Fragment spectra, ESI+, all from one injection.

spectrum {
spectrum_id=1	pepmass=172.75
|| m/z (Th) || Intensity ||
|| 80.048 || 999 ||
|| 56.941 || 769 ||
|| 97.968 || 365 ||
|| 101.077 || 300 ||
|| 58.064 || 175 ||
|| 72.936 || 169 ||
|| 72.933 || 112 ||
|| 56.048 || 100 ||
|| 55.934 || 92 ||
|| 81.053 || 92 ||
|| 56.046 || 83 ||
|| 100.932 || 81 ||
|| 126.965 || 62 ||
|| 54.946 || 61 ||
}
Reads as inorganic or metal-containing ion. A better scan would help confirm this. Elutes at 6.6 min.

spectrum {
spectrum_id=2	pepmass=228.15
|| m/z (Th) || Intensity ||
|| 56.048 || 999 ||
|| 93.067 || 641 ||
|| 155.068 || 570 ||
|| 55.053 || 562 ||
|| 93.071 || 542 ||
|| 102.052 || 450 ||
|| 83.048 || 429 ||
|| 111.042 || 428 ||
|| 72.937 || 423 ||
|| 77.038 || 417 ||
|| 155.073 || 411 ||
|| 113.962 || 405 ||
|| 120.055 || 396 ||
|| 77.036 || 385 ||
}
By mass alone: 120.055 C6H6N3+, 77.038 C6H5+. No confident formula. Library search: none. Elutes at 6.7 min.

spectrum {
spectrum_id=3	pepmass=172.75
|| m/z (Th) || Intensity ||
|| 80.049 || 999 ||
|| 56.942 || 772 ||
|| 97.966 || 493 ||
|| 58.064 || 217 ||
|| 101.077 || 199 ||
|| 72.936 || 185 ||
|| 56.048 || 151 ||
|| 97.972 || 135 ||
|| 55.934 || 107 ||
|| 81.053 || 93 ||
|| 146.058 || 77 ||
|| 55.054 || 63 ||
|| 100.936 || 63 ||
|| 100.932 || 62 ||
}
Reads as inorganic or metal-containing ion. A better scan would help confirm this. Elutes at 6.7 min.

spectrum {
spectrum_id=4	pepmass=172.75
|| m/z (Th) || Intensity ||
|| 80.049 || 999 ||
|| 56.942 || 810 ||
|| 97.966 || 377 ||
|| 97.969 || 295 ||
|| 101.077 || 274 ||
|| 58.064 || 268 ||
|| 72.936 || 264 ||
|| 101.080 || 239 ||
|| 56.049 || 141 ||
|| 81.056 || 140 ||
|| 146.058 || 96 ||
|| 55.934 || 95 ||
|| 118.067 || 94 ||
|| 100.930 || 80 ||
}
Reads as inorganic or metal-containing ion. A better scan would help confirm this. Elutes at 6.7 min.

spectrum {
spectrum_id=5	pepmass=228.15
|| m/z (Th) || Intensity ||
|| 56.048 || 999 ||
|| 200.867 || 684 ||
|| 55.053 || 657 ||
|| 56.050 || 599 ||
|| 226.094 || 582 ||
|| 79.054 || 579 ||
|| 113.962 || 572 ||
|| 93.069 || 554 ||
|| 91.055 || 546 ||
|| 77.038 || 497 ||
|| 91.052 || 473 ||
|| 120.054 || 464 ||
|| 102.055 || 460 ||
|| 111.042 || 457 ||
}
By mass alone: 77.038 C6H5+. No confident formula. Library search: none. Elutes at 6.7 min.

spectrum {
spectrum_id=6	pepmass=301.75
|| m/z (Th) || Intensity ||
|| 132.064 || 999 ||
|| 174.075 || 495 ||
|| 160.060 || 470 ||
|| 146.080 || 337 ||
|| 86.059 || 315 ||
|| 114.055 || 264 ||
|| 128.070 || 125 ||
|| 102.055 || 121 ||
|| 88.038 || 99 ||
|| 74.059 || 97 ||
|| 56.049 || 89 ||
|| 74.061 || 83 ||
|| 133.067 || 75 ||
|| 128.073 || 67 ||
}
By mass alone: 56.049 C3H6N+. No confident formula. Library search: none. Elutes at 6.6 min.

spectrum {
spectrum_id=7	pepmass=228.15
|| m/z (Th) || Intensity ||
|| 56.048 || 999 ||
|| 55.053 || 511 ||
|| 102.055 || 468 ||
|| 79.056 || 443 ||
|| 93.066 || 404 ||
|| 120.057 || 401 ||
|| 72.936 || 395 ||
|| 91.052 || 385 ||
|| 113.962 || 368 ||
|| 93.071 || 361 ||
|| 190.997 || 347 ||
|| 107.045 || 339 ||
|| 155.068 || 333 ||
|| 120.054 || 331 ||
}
No confident formula. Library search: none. Elutes at 6.6 min.

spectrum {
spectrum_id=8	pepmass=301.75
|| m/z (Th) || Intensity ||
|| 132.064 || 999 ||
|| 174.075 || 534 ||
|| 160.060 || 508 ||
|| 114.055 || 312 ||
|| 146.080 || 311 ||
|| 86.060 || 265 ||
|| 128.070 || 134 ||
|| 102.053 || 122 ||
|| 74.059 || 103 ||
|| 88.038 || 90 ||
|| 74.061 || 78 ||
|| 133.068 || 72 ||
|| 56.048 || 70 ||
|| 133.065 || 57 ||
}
By mass alone: 86.060 C4H8NO+. No confident formula. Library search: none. Elutes at 6.6 min.

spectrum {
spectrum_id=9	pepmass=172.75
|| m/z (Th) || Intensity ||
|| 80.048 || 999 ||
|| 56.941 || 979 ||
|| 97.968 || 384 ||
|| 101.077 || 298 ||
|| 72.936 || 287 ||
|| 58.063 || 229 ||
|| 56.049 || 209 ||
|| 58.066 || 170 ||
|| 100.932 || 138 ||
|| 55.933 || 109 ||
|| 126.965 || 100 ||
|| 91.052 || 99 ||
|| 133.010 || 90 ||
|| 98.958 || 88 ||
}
Reads as inorganic or metal-containing ion. A better scan would help confirm this. Elutes at 6.7 min.

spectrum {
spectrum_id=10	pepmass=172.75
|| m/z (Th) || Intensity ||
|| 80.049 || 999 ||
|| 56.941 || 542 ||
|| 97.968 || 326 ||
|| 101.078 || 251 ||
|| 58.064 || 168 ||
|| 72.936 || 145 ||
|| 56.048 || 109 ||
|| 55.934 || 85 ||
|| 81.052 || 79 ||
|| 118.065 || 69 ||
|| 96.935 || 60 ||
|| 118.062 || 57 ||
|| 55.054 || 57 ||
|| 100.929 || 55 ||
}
Reads as inorganic or metal-containing ion. A better scan would help confirm this. Elutes at 6.6 min.

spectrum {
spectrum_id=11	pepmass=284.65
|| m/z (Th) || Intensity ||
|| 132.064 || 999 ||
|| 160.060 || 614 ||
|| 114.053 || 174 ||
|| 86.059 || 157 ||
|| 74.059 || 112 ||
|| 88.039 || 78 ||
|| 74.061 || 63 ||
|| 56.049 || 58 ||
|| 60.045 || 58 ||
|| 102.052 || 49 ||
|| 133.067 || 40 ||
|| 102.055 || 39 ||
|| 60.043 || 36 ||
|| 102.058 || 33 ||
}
By mass alone: 60.045 C2H6NO+, 56.049 C3H6N+. No confident formula. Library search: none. Elutes at 6.6 min.

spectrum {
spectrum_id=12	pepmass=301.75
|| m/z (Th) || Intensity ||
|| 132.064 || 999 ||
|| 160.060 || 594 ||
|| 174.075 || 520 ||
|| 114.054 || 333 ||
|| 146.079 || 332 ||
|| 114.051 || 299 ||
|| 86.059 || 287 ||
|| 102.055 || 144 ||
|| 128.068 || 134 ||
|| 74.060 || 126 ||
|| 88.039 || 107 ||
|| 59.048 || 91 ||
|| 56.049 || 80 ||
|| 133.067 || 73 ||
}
By mass alone: 88.039 C3H6NO2+, 74.060 C3H8NO+, 56.049 C3H6N+. No confident formula. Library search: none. Elutes at 6.6 min.

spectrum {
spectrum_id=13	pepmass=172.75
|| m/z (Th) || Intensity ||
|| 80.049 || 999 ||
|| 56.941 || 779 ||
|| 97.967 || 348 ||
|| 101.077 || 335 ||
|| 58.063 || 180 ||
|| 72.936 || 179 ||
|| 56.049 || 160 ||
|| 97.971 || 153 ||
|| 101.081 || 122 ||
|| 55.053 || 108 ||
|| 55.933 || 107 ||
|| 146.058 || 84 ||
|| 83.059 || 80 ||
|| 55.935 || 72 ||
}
Reads as inorganic or metal-containing ion. A better scan would help confirm this. Elutes at 6.7 min.

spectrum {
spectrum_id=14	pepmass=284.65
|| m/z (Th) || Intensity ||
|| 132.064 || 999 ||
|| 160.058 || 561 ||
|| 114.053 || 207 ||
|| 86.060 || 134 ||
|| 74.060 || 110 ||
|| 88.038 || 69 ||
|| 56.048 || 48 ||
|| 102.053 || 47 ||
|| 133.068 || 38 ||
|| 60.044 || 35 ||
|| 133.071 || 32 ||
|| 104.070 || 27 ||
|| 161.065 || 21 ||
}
By mass alone: 74.060 C3H8NO+. No confident formula. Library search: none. Elutes at 6.7 min.

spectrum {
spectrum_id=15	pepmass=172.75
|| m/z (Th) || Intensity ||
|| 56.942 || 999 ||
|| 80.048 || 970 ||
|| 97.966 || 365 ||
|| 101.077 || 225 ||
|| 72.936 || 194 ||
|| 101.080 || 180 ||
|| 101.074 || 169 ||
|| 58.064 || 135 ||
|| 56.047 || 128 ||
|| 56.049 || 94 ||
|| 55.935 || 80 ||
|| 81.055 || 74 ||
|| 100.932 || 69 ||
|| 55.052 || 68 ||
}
Reads as inorganic or metal-containing ion. A better scan would help confirm this. Elutes at 6.6 min.

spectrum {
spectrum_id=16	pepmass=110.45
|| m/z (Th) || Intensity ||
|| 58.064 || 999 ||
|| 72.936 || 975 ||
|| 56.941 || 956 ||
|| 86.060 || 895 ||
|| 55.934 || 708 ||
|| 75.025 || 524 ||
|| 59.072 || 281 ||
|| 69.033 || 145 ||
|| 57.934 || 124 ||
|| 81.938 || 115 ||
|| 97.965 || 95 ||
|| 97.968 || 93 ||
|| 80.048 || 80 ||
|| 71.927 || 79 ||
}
No confident formula. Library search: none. Elutes at 6.7 min.

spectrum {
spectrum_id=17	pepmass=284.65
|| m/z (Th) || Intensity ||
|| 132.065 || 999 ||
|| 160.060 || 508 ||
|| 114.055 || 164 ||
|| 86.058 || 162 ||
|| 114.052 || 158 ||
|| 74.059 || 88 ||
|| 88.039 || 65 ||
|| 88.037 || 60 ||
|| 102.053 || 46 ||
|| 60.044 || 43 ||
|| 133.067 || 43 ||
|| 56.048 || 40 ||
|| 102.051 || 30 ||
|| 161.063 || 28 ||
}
No confident formula. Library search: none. Elutes at 6.7 min.

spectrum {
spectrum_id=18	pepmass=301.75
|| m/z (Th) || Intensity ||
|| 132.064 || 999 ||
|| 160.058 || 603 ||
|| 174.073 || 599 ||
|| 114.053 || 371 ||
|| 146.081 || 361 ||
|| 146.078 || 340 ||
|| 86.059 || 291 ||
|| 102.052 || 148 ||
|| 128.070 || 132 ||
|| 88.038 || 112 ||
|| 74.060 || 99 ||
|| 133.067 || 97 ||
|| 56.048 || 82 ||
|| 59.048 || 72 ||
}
By mass alone: 74.060 C3H8NO+. No confident formula. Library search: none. Elutes at 6.7 min.

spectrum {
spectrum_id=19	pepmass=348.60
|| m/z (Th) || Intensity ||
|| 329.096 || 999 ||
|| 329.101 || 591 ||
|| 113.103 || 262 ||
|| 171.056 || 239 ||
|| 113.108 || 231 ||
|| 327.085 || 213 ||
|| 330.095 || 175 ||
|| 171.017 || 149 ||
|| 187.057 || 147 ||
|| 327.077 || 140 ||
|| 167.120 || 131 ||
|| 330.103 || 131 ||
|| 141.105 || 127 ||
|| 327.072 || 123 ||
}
By mass alone: 113.108 C6H13N2+. No confident formula. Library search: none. Elutes at 6.6 min.

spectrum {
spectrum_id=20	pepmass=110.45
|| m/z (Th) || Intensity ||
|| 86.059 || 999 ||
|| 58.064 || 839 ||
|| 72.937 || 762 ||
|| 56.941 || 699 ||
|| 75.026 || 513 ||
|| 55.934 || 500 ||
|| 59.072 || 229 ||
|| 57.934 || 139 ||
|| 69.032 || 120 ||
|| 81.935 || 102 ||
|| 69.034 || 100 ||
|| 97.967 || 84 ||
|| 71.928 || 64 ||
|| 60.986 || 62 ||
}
No confident formula. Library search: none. Elutes at 6.6 min.

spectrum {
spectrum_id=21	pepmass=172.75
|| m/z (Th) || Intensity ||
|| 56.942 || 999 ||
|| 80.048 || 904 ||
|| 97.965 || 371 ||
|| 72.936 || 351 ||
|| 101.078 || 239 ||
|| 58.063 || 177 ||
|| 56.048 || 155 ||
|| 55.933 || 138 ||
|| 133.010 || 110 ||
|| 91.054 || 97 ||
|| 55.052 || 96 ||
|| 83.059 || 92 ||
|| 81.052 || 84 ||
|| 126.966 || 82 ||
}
Reads as inorganic or metal-containing ion. A better scan would help confirm this. Elutes at 6.7 min.

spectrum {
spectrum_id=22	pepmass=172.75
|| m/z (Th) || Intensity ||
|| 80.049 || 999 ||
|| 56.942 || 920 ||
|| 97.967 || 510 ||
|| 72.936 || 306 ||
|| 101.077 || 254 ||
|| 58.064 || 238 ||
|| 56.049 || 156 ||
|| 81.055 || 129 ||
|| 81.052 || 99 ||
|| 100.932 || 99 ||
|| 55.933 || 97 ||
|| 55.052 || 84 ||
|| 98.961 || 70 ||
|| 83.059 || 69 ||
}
Reads as inorganic or metal-containing ion. A better scan would help confirm this. Elutes at 6.7 min.

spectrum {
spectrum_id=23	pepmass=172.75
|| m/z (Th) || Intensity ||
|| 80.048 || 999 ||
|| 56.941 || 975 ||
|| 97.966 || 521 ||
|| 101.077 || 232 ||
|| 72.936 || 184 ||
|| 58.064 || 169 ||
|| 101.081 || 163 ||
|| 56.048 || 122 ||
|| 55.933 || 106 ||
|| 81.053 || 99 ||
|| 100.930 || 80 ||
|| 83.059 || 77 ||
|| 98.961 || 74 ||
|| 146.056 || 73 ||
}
Reads as inorganic or metal-containing ion. A better scan would help confirm this. Elutes at 6.7 min.

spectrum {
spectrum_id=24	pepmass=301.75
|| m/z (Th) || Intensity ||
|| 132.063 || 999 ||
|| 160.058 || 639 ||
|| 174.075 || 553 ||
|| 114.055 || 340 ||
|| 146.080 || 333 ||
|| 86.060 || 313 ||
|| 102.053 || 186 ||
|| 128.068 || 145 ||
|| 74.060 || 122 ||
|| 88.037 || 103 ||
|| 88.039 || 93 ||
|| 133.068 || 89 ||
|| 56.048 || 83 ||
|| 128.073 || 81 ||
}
By mass alone: 88.039 C3H6NO2+, 86.060 C4H8NO+, 74.060 C3H8NO+. No confident formula. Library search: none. Elutes at 6.7 min.

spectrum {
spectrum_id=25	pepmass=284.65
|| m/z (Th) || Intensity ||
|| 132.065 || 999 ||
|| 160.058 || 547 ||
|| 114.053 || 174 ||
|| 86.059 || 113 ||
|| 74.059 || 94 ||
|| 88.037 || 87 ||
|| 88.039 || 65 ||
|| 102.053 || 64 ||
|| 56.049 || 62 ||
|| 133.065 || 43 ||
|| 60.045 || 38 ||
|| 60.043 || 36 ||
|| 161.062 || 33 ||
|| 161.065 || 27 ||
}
By mass alone: 56.049 C3H6N+. No confident formula. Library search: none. Elutes at 6.7 min.

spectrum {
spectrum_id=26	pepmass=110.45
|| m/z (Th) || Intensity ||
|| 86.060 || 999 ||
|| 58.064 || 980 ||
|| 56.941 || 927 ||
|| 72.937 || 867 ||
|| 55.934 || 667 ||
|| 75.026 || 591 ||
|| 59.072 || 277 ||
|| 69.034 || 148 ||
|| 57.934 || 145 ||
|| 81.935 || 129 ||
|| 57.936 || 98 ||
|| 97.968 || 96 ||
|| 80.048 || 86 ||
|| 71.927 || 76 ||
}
No confident formula. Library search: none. Elutes at 6.7 min.

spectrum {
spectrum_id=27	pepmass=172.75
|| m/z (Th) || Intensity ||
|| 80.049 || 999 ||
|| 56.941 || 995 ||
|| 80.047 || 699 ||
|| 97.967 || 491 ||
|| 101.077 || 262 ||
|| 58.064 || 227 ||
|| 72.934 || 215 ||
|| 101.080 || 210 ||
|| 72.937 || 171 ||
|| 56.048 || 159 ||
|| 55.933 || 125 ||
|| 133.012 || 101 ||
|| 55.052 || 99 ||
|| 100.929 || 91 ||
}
Reads as inorganic or metal-containing ion. A better scan would help confirm this. Elutes at 6.7 min.

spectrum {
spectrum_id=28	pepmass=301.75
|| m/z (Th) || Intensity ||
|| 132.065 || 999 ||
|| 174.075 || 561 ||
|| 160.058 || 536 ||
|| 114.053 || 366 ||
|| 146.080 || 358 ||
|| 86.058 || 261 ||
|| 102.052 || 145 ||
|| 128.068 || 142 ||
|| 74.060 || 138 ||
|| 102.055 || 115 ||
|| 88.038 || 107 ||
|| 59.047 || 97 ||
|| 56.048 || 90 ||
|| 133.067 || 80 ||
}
By mass alone: 74.060 C3H8NO+. No confident formula. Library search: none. Elutes at 6.7 min.

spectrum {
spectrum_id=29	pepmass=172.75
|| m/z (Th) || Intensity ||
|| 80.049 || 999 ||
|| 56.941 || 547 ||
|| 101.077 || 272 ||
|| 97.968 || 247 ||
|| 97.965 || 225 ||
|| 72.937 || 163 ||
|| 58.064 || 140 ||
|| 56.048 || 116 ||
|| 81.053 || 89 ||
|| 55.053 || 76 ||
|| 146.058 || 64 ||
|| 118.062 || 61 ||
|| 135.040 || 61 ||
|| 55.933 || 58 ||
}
Reads as inorganic or metal-containing ion. A better scan would help confirm this. Elutes at 6.6 min.

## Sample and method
Source given for the study: Water
Study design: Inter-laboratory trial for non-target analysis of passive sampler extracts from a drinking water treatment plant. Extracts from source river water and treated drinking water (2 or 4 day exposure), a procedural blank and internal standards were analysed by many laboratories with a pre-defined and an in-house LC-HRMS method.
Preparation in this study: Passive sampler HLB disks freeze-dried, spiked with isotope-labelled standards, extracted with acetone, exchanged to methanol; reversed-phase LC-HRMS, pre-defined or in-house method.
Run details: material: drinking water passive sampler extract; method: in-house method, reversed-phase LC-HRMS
Tags: Network
